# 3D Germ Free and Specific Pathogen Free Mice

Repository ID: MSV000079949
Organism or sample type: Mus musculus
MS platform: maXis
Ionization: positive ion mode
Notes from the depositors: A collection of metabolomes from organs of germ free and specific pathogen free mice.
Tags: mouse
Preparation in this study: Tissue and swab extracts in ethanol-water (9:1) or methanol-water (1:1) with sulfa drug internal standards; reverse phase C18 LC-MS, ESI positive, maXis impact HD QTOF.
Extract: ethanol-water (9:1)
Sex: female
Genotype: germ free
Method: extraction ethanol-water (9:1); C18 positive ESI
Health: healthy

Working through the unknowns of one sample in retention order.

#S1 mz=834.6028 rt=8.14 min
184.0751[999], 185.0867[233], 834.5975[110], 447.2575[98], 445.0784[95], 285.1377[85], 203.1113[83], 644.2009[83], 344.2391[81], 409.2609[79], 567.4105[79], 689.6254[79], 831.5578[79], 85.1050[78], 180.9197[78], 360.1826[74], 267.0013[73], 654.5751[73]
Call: Probably PC 40:6, C48H84NO8P, as [M+H]+. Estimated probability 0.73.
Peaks: m/z 184.0751 C12H10NO+ | m/z 344.2391 C25H30N+ | m/z 360.1826 C20H26NO5+ | m/z 834.5975 precursor

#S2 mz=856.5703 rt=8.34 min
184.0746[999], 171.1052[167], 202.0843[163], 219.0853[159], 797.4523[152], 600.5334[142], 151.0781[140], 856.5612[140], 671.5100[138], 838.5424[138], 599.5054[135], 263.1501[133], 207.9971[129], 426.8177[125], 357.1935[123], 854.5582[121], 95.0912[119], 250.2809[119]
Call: Ion formula probably C46H83NO11P+. Estimated probability 0.59.
Peaks: m/z 171.1052 C12H13N+• | m/z 184.0746 C12H10NO+ | m/z 202.0843 C5H17NO5P+ | m/z 219.0853 C9H15O6+ | m/z 263.1501 C12H23O6+ | m/z 357.1935 C21H27NO4+• | m/z 599.5054 C39H67O4+ | m/z 600.5334 C39H70NO3+

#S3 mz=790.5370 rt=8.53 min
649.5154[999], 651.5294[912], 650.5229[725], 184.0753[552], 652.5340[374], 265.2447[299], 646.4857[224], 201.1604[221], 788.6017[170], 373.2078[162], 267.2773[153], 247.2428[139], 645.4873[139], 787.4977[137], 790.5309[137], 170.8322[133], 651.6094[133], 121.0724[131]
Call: Ion formula probably C45H77NO8P+.

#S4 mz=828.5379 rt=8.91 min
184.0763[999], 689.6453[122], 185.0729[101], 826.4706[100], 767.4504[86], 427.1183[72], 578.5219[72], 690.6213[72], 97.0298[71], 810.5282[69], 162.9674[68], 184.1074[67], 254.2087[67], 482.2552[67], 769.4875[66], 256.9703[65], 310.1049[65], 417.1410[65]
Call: Ion C44H79NO11P+, likely [M+H]+ of C44H78NO11P; structure open. Estimated probability 0.77.
Peaks: m/z 184.0763 C12H10NO+ | m/z 256.9703 C5H6O10P+ | m/z 310.1049 C11H21NO7P+ | m/z 810.5282 C44H77NO10P+ (loss of H2O)
Structure candidates for C44H78NO11P [M+H]+, most likely first: CCCCCC=CCC1C(=CC2OC2CCCC(=O)OC(COC(=O)CCCCCCCCCCCCCCC)COP(=O)([O-])OCC[N+](C)(C)C)C(=O)CC1O, p=0.30 | CCC=CCC(O)C=CC1C2CC(OO2)C1CC=CCCCC(=O)OC(COC(=O)CCCCCCCCCCCCCCC)COP(=O)([O-])OCC[N+](C)(C)C, p=0.07 | not listed, p=0.63

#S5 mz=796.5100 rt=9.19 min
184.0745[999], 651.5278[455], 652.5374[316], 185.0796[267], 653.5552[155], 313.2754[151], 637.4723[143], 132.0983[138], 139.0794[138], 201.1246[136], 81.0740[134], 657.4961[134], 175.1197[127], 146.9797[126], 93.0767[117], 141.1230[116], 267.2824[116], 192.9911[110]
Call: Ion formula probably C43H75NO10P+. This scan alone may not settle the call.

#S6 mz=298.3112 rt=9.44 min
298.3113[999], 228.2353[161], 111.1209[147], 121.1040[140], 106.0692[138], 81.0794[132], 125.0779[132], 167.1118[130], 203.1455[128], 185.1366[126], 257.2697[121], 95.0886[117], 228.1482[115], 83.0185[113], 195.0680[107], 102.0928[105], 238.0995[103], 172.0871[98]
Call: Ion formula probably C19H40NO+. This scan alone may not settle the call. Much of the strong signal is not assigned to this ion.

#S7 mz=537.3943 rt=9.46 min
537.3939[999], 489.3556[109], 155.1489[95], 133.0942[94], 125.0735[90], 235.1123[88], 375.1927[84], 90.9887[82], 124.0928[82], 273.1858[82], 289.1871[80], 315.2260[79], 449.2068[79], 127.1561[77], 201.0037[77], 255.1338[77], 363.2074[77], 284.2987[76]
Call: Ion formula probably C35H53O4+.

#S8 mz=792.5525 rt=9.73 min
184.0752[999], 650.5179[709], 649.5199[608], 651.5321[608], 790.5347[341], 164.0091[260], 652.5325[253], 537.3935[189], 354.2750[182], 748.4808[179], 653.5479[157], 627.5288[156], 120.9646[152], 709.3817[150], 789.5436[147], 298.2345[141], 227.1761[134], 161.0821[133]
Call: Ion formula probably C45H79NO8P+. Likely class: Glycerophospholipids. Estimated probability 0.89.
Peaks: m/z 184.0752 C12H10NO+ | m/z 354.2750 C17H41NO4P+ | m/z 653.5479 C43H73O4+

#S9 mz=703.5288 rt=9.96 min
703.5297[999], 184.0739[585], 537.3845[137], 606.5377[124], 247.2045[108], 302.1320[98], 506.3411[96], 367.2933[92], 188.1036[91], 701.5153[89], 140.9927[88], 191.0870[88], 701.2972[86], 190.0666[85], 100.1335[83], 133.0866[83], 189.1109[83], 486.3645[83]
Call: Small ions: 133.0866 C6H13O3+. Formula: undetermined. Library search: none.

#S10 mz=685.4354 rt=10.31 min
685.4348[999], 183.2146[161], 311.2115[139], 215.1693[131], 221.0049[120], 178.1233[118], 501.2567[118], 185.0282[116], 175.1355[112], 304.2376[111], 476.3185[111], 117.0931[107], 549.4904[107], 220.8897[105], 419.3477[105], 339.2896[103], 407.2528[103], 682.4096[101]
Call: Ion formula C42H63NaO4P+; adduct and structure open. This ion alone may not settle the call.

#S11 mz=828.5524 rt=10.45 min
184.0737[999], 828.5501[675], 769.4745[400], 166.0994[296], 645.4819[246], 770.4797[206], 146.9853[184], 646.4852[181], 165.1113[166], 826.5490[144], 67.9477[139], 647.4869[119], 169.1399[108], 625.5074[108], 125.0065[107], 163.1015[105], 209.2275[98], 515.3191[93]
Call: Probably PC 40:9, C48H78NO8P, as [M+H]+. Estimated probability 0.74.
Peaks: m/z 165.1113 C7H17O4+ | m/z 184.0737 C5H15NO4P+ | m/z 209.2275 C15H29+ | m/z 646.4852 C42H64NO4+ | m/z 770.4797 C44H69NO8P+ (loss of C4H10) | m/z 828.5501 precursor

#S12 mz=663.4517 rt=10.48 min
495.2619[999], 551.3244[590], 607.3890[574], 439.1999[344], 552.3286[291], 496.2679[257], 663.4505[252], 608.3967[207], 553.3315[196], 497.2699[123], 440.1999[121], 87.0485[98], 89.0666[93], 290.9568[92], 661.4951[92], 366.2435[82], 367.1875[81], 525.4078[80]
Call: [M+H]+ of C42H63O4P, probably Tris(2,4-di-tert-butylphenyl)phosphate, CC(C)(C)c1ccc(OP(=O)(Oc2ccc(C(C)(C)C)cc2C(C)(C)C)Oc2ccc(C(C)(C)C)cc2C(C)(C)C)c(C(C)(C)C)c1.

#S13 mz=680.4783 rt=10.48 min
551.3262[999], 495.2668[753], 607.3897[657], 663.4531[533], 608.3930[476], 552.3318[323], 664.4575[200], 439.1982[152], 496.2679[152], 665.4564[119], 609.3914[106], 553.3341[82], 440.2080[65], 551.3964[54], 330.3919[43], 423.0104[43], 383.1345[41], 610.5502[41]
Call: [M+NH4]+ of C42H63O4P, probably Tris(2,4-di-tert-butylphenyl)phosphate, CC(C)(C)c1ccc(OP(=O)(Oc2ccc(C(C)(C)C)cc2C(C)(C)C)Oc2ccc(C(C)(C)C)cc2C(C)(C)C)c(C(C)(C)C)c1. Estimated probability 0.79.
Peaks: m/z 495.2668 C30H40O4P+ | m/z 551.3262 C34H48O4P+ | m/z 607.3897 C38H56O4P+ (loss of C4H11N) | m/z 663.4531 C42H64O4P+ (loss of NH3) | m/z 665.4564 C41H64NO4P+•
Structure candidates for C42H63O4P [M+NH4]+, most likely first: Tris(2,4-di-tert-butylphenyl)phosphate, CC(C)(C)c1ccc(OP(=O)(Oc2ccc(C(C)(C)C)cc2C(C)(C)C)Oc2ccc(C(C)(C)C)cc2C(C)(C)C)c(C(C)(C)C)c1, p=0.79 | not listed, p=0.21

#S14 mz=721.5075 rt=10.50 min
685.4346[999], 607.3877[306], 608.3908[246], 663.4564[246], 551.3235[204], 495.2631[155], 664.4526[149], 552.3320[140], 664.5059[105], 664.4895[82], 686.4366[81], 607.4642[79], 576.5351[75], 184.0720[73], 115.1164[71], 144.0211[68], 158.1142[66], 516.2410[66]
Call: Ion formula probably C44H70N2O4P+. This ion alone may not settle the call.

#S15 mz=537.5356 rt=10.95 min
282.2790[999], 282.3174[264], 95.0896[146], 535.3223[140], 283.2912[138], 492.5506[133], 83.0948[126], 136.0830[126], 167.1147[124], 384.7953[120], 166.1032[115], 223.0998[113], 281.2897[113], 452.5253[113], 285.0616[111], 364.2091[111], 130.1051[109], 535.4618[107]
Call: Ion formula probably C34H69N2O2+. Much of the strong signal is not assigned to this ion.
